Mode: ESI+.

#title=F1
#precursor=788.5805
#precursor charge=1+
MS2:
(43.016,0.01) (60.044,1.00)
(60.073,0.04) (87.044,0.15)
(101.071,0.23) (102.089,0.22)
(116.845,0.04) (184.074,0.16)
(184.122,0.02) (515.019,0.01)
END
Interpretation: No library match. No formula scored well. By mass alone: 101.071 C4H9N2O+, 87.044 C4H7O2+, 60.044 C2H6NO+. It comes off at 492 s.

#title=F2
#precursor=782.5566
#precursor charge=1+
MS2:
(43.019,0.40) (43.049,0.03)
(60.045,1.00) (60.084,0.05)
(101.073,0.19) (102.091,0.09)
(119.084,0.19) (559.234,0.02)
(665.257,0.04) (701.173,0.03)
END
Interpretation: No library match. No formula scored well. By mass alone: 102.091 C5H12NO+, 60.045 C2H6NO+, 43.019 C2H3O+. It comes off at 431 s.

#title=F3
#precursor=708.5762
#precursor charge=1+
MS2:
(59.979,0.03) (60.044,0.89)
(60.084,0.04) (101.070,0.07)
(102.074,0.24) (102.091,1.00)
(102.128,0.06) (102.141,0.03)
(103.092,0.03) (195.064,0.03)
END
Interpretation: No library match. Candidate ion formulas, none certain: C42H78NO7+, score 0.60. Top candidate: [M+H]+ of C42H77NO7. Under C42H78NO7+: fragment formulas: 102.128 C6H16N+, 102.091 C5H12NO+, 60.044 C2H6NO+. It comes off at 433 s.

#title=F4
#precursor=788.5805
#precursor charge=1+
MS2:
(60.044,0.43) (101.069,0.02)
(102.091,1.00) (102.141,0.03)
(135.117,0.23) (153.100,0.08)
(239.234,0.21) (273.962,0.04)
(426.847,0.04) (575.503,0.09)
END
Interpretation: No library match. No formula scored well. By mass alone: 135.117 C10H15+, 60.044 C2H6NO+. It comes off at 491 s.

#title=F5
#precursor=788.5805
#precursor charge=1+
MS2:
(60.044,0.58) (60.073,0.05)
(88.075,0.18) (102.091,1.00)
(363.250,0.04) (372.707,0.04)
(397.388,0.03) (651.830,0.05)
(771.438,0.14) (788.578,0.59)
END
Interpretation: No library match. No formula scored well. By mass alone: 88.075 C4H10NO+, 60.044 C2H6NO+. It comes off at 502 s.

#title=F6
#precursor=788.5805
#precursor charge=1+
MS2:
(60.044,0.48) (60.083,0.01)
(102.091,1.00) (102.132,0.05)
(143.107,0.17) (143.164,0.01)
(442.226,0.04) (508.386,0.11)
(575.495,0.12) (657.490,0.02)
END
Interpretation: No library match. No formula scored well. By mass alone: 143.107 C8H15O2+, 102.091 C5H12NO+, 60.044 C2H6NO+. It comes off at 499 s.

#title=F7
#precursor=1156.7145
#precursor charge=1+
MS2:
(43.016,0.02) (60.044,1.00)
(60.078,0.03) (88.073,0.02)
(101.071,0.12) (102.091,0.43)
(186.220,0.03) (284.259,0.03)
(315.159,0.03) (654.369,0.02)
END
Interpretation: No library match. No formula scored well. By mass alone: 101.071 C4H9N2O+, 60.044 C2H6NO+. It comes off at 502 s.

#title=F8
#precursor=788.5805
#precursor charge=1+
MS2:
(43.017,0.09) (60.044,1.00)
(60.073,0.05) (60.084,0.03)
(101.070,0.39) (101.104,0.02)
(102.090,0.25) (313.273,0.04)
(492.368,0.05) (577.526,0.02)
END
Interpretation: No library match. No formula scored well. By mass alone: 101.070 C4H9N2O+, 60.044 C2H6NO+. It comes off at 487 s.

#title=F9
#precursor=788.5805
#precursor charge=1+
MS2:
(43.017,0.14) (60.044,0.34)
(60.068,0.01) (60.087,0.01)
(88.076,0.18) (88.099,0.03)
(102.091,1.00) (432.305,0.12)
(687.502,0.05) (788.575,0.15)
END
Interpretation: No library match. No formula scored well. By mass alone: 102.091 C5H12NO+, 60.044 C2H6NO+. It comes off at 504 s.

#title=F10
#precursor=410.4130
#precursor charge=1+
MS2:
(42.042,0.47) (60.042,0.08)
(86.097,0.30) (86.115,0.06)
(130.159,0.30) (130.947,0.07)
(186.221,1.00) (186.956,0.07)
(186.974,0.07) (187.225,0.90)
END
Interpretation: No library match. No formula scored well. By mass alone: 130.159 C8H20N+, 86.097 C5H12N+. It comes off at 467 s.

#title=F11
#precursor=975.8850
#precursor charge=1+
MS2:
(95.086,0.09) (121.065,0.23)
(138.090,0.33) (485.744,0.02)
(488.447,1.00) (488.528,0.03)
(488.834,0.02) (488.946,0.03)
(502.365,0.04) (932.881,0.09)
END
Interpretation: Best ion formula, uncertain: C64H115N2O4+. It comes off at 436 s.
Peaks:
- 932.881: C63H114NO3+ loss of HNCO
- 488.447: C32H58NO2+
- 138.090: C8H12NO+
- 121.065: C8H9O+
- 95.086: C7H11+

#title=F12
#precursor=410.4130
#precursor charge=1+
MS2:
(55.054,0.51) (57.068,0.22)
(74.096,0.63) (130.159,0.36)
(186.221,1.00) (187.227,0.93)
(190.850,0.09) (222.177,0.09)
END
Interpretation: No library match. No formula scored well. By mass alone: 130.159 C8H20N+, 74.096 C4H12N+, 55.054 C4H7+. It comes off at 473 s.

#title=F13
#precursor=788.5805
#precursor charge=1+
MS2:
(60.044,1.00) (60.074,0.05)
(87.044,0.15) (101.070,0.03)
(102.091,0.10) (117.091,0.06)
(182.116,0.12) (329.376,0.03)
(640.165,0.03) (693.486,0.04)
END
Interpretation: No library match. No formula scored well. By mass alone: 117.091 C6H13O2+, 87.044 C4H7O2+, 60.044 C2H6NO+. It comes off at 496 s.

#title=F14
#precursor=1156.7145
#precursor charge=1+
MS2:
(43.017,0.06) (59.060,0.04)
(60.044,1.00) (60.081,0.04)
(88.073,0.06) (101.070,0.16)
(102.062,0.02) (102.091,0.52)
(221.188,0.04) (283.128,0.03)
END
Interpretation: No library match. No formula scored well. By mass alone: 102.091 C5H12NO+, 101.070 C4H9N2O+, 60.044 C2H6NO+, 43.017 C2H3O+. It comes off at 506 s.

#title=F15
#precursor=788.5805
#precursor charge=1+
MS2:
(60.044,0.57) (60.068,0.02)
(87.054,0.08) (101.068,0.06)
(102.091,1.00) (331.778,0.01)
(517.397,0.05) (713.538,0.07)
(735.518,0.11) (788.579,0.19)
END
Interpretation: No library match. No formula scored well. By mass alone: 87.054 C3H7N2O+, 60.044 C2H6NO+. It comes off at 496 s.

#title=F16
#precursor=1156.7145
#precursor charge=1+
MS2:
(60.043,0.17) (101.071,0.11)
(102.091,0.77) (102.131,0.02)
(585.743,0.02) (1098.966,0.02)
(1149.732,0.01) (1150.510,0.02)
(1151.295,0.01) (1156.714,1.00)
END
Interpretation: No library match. No formula scored well. By mass alone: 102.091 C5H12NO+, 101.071 C4H9N2O+. It comes off at 506 s.

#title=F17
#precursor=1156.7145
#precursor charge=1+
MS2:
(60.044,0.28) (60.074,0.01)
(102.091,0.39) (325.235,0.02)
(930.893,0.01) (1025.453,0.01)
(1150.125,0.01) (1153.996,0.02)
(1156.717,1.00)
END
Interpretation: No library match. No formula scored well. By mass alone: 102.091 C5H12NO+, 60.044 C2H6NO+. It comes off at 508 s.

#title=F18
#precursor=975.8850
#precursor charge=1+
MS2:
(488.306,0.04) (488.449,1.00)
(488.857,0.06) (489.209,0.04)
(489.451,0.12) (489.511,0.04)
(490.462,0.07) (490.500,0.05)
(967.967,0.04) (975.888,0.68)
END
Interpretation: Ion formula C64H115N2O4+; adduct and structure open. Another ion of the same compound would help confirm this. It comes off at 438 s.

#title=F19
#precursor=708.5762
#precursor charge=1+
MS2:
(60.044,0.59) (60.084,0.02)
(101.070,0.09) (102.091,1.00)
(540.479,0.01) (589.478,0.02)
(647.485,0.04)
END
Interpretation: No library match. No formula scored well. By mass alone: 102.091 C5H12NO+, 101.070 C4H9N2O+, 60.044 C2H6NO+. It comes off at 433 s.

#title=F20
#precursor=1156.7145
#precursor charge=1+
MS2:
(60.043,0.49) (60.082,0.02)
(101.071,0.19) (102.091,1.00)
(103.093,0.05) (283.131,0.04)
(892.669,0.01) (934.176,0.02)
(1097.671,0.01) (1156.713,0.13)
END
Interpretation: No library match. No formula scored well. By mass alone: 102.091 C5H12NO+, 101.071 C4H9N2O+, 60.043 C2H6NO+. It comes off at 506 s.

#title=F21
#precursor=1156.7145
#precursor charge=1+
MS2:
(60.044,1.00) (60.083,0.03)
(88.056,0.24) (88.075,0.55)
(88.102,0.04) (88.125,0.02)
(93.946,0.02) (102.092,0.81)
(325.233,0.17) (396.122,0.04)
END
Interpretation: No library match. No formula scored well. By mass alone: 102.092 C5H12NO+, 60.044 C2H6NO+. It comes off at 498 s.

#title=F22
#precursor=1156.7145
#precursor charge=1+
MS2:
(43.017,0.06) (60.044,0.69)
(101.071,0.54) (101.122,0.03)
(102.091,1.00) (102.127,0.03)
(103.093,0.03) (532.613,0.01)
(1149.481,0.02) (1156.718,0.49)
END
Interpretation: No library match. No formula scored well. By mass alone: 101.071 C4H9N2O+, 60.044 C2H6NO+. It comes off at 508 s.

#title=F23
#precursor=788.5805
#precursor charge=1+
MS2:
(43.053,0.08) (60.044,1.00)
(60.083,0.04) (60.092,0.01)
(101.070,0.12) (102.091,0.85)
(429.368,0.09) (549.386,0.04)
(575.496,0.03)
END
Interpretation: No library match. No formula scored well. By mass alone: 101.070 C4H9N2O+, 60.044 C2H6NO+. It comes off at 507 s.

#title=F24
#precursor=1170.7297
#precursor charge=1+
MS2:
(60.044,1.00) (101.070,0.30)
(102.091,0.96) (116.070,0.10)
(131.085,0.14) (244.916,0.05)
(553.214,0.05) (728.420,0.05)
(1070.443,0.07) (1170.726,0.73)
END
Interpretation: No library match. No formula scored well. By mass alone: 131.085 C10H11+, 116.070 C5H10NO2+, 101.070 C4H9N2O+, 60.044 C2H6NO+. It comes off at 501 s.

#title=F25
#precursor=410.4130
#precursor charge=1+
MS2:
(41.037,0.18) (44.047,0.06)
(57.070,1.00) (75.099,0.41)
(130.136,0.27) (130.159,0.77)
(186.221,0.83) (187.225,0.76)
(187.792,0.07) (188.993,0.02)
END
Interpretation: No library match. No formula scored well. By mass alone: 130.159 C8H20N+, 57.070 C4H9+. It comes off at 481 s.

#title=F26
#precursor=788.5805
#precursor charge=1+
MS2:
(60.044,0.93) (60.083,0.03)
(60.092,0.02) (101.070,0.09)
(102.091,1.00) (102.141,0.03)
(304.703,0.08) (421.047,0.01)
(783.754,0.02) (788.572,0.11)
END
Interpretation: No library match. No formula scored well. By mass alone: 102.091 C5H12NO+, 101.070 C4H9N2O+, 60.044 C2H6NO+. It comes off at 499 s.

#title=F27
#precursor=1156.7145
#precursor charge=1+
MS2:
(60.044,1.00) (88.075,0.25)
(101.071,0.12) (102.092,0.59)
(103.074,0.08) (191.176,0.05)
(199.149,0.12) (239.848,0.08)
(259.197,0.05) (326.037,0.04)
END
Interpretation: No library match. No formula scored well. By mass alone: 102.092 C5H12NO+, 101.071 C4H9N2O+, 88.075 C4H10NO+, 60.044 C2H6NO+. It comes off at 500 s.

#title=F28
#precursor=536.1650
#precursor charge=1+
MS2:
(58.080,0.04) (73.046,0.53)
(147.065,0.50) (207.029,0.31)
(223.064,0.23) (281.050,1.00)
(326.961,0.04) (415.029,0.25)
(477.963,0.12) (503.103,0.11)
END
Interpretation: Reads as siloxane background ion. It comes off at 462 s.

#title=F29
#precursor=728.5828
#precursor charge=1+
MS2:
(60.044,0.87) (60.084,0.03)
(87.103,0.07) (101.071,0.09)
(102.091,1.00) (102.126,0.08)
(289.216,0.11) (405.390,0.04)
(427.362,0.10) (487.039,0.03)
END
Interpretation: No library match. No formula scored well. By mass alone: 102.091 C5H12NO+, 101.071 C4H9N2O+, 60.044 C2H6NO+. It comes off at 447 s.

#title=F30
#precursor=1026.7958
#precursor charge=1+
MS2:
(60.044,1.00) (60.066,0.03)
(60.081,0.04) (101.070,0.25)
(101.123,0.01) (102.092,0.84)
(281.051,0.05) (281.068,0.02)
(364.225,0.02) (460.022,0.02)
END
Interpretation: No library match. No formula scored well. By mass alone: 102.092 C5H12NO+, 60.044 C2H6NO+. It comes off at 510 s.

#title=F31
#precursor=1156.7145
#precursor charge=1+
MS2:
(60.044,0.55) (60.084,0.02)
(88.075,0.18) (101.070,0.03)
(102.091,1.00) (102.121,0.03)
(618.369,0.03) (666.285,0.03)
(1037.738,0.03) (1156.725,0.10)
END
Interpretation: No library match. No formula scored well. By mass alone: 88.075 C4H10NO+, 60.044 C2H6NO+. It comes off at 498 s.

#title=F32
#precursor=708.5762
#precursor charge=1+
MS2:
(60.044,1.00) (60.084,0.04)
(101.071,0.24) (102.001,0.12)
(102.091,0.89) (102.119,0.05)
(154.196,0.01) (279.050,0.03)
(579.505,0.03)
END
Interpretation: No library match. No formula scored well. By mass alone: 101.071 C4H9N2O+, 60.044 C2H6NO+. It comes off at 430 s.

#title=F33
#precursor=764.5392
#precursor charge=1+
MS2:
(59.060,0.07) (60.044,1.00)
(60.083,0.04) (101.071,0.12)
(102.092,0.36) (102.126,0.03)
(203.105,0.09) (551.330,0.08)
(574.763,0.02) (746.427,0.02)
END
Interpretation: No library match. No formula scored well. By mass alone: 101.071 C4H9N2O+, 60.044 C2H6NO+, 59.060 C2H7N2+. It comes off at 507 s.

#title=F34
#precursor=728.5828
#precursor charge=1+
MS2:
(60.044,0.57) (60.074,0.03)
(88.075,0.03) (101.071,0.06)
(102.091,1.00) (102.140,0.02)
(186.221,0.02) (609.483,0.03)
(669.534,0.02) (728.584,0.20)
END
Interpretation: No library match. No formula scored well. By mass alone: 101.071 C4H9N2O+, 60.044 C2H6NO+. It comes off at 449 s.

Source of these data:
Organism or sample type: Thapsia garganica
Preparation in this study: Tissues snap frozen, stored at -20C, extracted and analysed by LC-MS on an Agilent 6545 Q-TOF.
Data set: Thapsia Chemical Defense
Accession: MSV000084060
